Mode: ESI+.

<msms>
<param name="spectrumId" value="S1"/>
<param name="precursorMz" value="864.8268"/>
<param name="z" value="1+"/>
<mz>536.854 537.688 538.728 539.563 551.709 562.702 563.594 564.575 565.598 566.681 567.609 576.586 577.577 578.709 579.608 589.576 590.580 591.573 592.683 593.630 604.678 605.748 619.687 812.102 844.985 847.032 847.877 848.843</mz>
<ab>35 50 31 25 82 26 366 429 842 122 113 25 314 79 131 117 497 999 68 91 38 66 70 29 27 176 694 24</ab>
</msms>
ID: Best ion formula, uncertain: C55H108NO5+. What was isolated is the M+2 isotope of that ion. It comes off at 4353 s.

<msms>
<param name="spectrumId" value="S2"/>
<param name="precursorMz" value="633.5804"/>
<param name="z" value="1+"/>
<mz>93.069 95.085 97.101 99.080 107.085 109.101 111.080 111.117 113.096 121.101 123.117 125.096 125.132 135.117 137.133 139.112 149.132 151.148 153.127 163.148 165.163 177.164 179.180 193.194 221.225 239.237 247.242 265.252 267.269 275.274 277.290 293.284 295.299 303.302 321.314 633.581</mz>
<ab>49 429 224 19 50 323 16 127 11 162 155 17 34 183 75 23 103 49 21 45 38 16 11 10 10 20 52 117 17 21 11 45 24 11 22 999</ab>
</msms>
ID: Best ion formula, uncertain: C41H77O4+. It comes off at 4364 s.
Assigned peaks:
  m/z 633.581 precursor
  m/z 321.314 C22H41O+
  m/z 295.299 C20H39O+
  m/z 293.284 C20H37O+
  m/z 275.274 C20H35+
  m/z 265.252 C18H33O+
  m/z 247.242 C18H31+
  m/z 239.237 C16H31O+
  m/z 165.163 C12H21+
  m/z 163.148 C12H19+
  m/z 153.127 C10H17O+
  m/z 151.148 C11H19+
  m/z 149.132 C11H17+
  m/z 139.112 C9H15O+
  m/z 137.133 C10H17+
  m/z 135.117 C10H15+
  m/z 125.132 C9H17+
  m/z 123.117 C9H15+
  m/z 121.101 C9H13+
  m/z 111.117 C8H15+
  m/z 109.101 C8H13+
  m/z 107.085 C8H11+
  m/z 99.080 C6H11O+
  m/z 97.101 C7H13+
  m/z 95.085 C7H11+
  m/z 93.069 C7H9+

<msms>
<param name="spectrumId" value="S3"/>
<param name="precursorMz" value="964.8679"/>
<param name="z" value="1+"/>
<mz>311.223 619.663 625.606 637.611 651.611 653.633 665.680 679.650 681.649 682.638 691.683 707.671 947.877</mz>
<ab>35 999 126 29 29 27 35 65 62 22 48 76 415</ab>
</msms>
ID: Best ion formula, uncertain: C63H114NO5+. A better scan would help confirm this. It comes off at 4361 s.
Assigned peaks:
  m/z 707.671 C49H87O2+

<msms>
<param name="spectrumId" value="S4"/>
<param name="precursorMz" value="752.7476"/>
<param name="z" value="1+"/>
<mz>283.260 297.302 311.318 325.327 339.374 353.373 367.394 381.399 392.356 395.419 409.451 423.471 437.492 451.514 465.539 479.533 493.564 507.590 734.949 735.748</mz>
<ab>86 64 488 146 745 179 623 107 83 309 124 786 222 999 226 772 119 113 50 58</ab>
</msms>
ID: Best ion formula, uncertain: C48H98NO4+. A better scan would help confirm this. Some main peaks are unassigned, so the spectrum may be mixed. It comes off at 4353 s.

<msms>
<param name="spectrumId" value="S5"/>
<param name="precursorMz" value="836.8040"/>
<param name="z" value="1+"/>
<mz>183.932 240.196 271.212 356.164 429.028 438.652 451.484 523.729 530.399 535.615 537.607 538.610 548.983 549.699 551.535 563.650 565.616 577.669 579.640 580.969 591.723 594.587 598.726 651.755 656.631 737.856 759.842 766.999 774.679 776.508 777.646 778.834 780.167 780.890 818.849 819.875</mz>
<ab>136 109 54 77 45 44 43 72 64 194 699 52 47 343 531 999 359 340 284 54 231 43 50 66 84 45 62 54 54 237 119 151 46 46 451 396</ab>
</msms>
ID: Best ion formula, uncertain: C53H106NO5+. It comes off at 4375 s.

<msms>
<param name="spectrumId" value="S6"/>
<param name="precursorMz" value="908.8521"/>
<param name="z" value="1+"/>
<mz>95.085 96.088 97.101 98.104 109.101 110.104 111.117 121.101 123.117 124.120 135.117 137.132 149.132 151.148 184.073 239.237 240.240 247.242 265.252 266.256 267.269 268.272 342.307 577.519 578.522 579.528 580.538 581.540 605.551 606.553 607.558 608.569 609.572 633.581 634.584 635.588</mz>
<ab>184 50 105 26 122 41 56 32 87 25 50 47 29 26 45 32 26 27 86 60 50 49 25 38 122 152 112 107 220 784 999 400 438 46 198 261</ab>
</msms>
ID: Composition C57H112NO6+; not identified further. What was isolated is the M+2 isotope of that ion. It comes off at 4352 s.

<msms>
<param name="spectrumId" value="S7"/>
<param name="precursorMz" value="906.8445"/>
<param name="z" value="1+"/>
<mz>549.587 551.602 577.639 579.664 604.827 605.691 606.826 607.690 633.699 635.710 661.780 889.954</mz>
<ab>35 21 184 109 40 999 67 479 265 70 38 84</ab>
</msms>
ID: Best ion formula, uncertain: C57H112NO6+. A better scan would help confirm this. It comes off at 4374 s.

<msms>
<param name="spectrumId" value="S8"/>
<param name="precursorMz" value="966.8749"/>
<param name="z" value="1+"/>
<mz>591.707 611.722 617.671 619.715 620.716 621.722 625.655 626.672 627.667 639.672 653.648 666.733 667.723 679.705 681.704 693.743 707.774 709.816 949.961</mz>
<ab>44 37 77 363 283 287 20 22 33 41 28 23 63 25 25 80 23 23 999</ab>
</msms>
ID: Best ion formula, uncertain: C63H114NO5+. What was isolated is the M+2 isotope of that ion. It comes off at 4368 s.

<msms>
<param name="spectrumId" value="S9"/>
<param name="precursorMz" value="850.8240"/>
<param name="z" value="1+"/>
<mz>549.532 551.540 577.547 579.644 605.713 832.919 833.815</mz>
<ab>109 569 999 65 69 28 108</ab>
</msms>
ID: Best ion formula, uncertain: C54H108NO5+. A better scan would help confirm this. It comes off at 4361 s.

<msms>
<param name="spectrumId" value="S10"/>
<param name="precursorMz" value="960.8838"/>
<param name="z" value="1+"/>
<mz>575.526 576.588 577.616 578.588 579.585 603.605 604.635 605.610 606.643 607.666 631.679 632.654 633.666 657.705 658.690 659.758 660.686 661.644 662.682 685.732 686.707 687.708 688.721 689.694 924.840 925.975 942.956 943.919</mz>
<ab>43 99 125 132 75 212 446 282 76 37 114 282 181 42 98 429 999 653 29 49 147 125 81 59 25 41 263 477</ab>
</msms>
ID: Best ion formula, uncertain: C61H116NO6+. What was isolated is the M+2 isotope of that ion. It comes off at 4356 s.

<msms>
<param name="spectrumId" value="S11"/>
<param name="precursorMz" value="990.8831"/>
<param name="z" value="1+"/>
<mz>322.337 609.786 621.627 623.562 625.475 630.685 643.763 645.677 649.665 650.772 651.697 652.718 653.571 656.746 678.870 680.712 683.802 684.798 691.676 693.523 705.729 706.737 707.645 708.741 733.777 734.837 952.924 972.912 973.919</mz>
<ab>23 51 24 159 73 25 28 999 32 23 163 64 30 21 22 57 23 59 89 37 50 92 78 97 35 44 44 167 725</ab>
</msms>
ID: Best ion formula, uncertain: C65H116NO5+. A better scan would help confirm this. It comes off at 4370 s.
Assigned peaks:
  m/z 705.729 C51H93+
  m/z 691.676 C49H87O+

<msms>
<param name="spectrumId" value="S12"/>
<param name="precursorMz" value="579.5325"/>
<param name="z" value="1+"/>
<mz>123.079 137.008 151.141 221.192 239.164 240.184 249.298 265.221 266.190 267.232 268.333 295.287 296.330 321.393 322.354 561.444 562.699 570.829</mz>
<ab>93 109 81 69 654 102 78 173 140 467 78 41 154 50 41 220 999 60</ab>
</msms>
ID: Composition C37H71O4+; not identified further. A better scan would help confirm this. It comes off at 4376 s.

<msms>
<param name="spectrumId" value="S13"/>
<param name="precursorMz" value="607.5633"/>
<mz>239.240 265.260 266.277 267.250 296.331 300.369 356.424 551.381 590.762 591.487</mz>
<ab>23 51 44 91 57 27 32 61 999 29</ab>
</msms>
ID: Composition C39H75O4+; not identified further. A better scan would help confirm this. It comes off at 4363 s.

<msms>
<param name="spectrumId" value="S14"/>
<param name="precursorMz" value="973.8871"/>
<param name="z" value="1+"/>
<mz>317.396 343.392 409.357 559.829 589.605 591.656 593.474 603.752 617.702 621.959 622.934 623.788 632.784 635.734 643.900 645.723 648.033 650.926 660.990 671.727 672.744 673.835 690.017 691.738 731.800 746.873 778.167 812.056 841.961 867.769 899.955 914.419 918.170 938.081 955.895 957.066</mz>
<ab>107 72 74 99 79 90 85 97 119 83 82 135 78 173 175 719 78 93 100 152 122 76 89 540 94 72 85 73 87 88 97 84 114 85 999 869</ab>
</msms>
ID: Best ion formula, uncertain: C61H117N2O6+. This ion alone may not settle the call. It comes off at 4356 s.

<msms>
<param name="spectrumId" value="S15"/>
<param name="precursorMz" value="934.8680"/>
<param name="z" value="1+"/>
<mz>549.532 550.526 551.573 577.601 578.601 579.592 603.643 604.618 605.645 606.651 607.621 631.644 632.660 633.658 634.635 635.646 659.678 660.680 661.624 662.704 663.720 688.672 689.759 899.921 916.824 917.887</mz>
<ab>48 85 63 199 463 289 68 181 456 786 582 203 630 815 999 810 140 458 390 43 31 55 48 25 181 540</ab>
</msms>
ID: Best ion formula, uncertain: C59H114NO6+. What was isolated is the M+2 isotope of that ion. It comes off at 4352 s.

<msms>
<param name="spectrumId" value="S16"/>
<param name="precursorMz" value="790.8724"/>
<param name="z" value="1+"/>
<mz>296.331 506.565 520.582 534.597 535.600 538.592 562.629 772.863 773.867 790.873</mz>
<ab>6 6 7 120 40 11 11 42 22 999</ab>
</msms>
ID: Tentatively N,N-dioctadecyloctadecan-1-amine oxide, CCCCCCCCCCCCCCCCCC[N+]([O-])(CCCCCCCCCCCCCCCCCC)CCCCCCCCCCCCCCCCCC or a related isomer (C54H111NO, [M+H]+). It comes off at 4366 s.
Assigned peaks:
  m/z 790.873 precursor
  m/z 772.863 C54H110N+ (loss of H2O)
  m/z 562.629 C39H80N+
  m/z 538.592 C36H76NO+
  m/z 534.597 C37H76N+
  m/z 520.582 C36H74N+
  m/z 506.565 C35H72N+
  m/z 296.331 C20H42N+
Chance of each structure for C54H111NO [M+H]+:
  N,N-dioctadecyloctadecan-1-amine oxide, CCCCCCCCCCCCCCCCCC[N+]([O-])(CCCCCCCCCCCCCCCCCC)CCCCCCCCCCCCCCCCCC 0.60
  other 0.40

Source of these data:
Organism or sample type: Homo sapiens
Mass spectrometer: LTQ Orbitrap Velos
Time: 12 hours
Material: Calu-3 2B4 cells
Method: lipidomics, positive mode
Treatment: MERS-CoV delta35 mutant infection
Title: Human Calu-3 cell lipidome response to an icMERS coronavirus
